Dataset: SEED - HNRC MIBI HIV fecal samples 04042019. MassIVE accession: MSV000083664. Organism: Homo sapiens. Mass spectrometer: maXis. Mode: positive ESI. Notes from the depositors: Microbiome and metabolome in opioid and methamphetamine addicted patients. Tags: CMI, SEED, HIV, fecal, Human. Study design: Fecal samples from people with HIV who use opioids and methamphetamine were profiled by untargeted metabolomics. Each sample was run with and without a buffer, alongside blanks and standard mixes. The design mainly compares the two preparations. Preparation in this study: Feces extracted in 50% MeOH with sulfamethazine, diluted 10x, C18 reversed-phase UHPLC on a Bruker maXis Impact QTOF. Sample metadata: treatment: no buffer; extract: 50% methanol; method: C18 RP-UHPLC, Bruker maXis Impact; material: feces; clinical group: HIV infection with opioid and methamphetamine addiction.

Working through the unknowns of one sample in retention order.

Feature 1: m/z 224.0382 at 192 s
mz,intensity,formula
132.0046,113,
146.0607,103,C9H8NO+ (CH2O2S lost)
177.0552,108,C10H9O3+ (HNS lost)
185.1167,89,
194.1184,79,
224.0386,999,C10H10NO3S+ (precursor)
Annotation?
C10H10NO3S+; most likely C10H9NO3S as [M+H]+. No structure assigned. A better scan would help confirm this. Estimated probability 0.89.

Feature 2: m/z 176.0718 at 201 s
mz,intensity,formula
77.0394,58,C6H5+ (C4H5NO2 lost)
103.0554,160,C8H7+ (C2H3NO2 lost)
104.0581,42,
130.0654,999,C9H8N+ (CH2O2 lost)
131.0693,162,
Annotation?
Ion formula probably C10H10NO2+. A better scan would help confirm this. Estimated probability 0.53.
Chance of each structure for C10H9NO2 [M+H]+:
- Indole-3-acetic acid, O=C(O)Cc1c[nH]c2ccccc12, p=32%
- none of these, p=68%

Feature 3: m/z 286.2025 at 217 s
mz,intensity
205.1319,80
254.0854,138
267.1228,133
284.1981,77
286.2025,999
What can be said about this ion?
Ion formula C15H28NO4+; adduct and structure open. A better scan would help confirm this.

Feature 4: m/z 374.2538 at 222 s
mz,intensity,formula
86.0996,80,
93.0698,127,C7H9+
95.0847,82,C7H11+
97.0663,147,C6H9O+
107.0855,237,C8H11+
109.1006,98,C8H13+
113.0989,94,
120.0821,155,C8H10N+
127.1128,172,C8H15O+
131.0863,80,C10H11+
135.1163,487,C10H15+
136.1176,85,
144.1049,111,
153.1274,399,C10H17O+
154.1313,97,
171.1397,321,C10H19O2+
176.0830,112,
250.1394,139,
297.1705,98,C16H25O5+ (C3H11NO lost)
372.1475,78,
372.2201,82,
374.2538,999,C19H36NO6+ (precursor)
What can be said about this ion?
C19H36NO6+; most likely C19H35NO6 as [M+H]+. No structure assigned. Estimated probability 0.75.
Chance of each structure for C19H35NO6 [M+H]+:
- CCCCCC(O)C1CCC(CC(=O)OC(CC(=O)[O-])C[N+](C)(C)C)O1 (in silico), p=12%
- none of these, p=88%

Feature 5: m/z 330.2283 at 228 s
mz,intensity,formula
67.0560,148,C5H7+
81.0691,46,C6H9+
85.0304,77,C4H5O2+
91.0545,54,C7H7+
109.1015,999,C8H13+
110.1056,96,
127.1111,374,C8H15O+
144.1089,49,
151.0780,52,
159.0926,170,
161.0609,53,C10H9O2+
213.1054,69,
226.0745,95,
229.1002,64,
240.0923,62,
241.0744,57,
241.1000,259,
254.1425,51,
255.1043,61,
271.1487,53,
283.1137,54,
330.2287,431,C17H32NO5+ (precursor)
What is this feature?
Ion formula C17H32NO5+; adduct and structure open. A better scan would help confirm this. Estimated probability 0.98.

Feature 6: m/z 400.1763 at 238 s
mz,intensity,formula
183.0921,197,
267.1024,149,C17H15O3+
270.0922,136,C19H12NO+
278.0965,155,
282.1240,212,
285.1144,223,C17H17O4+
295.1021,305,
309.1212,163,
310.1209,590,
311.0941,176,C18H15O5+ (C4H11NO lost)
311.1194,227,
313.1462,240,C19H21O4+ (C3H5NO2 lost)
326.1195,225,
340.1539,190,C20H22NO4+ (C2H4O2 lost)
341.1394,372,C20H21O5+ (C2H5NO lost)
342.1404,140,
358.1657,487,C20H24NO5+ (C2H2O lost)
359.1690,167,
367.1403,143,
381.1458,741,
382.1602,331,
400.1757,999,C22H26NO6+ (precursor)
What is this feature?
Ion formula C22H26NO6+; adduct and structure open. Class: Tropones. Estimated probability 1.00.

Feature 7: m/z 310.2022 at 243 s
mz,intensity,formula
79.0551,84,C6H7+
85.0291,999,C4H5O2+
86.0319,63,
91.0554,48,C7H7+
93.0713,40,C7H9+
105.0697,70,C8H9+
121.1012,106,C9H13+
144.1038,259,C7H14NO2+
149.0951,106,C10H13O+
206.0833,53,
263.0838,88,
310.2011,177,C17H28NO4+ (precursor)
Annotation?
A weak lead: CAR 10:3, C17H27NO4, [M+H]+. Estimated probability 0.60.

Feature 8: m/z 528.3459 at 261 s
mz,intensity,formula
110.0721,411,C5H8N3+
124.0762,48,C7H10NO+
142.9406,71,
152.0605,44,
156.0778,741,C6H10N3O2+
157.0798,66,
166.0876,45,C9H12NO2+
180.1029,54,C10H14NO2+
256.1547,100,C13H22NO4+
301.1543,41,C17H21N2O3+
343.1711,45,
353.1295,43,
445.2237,140,
463.2378,51,
480.2269,44,
481.2498,76,
482.3416,52,C29H44N3O3+ (CH2O2 lost)
510.3296,51,C30H44N3O4+ (H2O lost)
525.2686,45,
526.1854,46,
526.3200,44,
528.3438,999,C30H46N3O5+ (precursor)
Best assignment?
Ion formula probably C30H46N3O5+. Estimated probability 0.80.
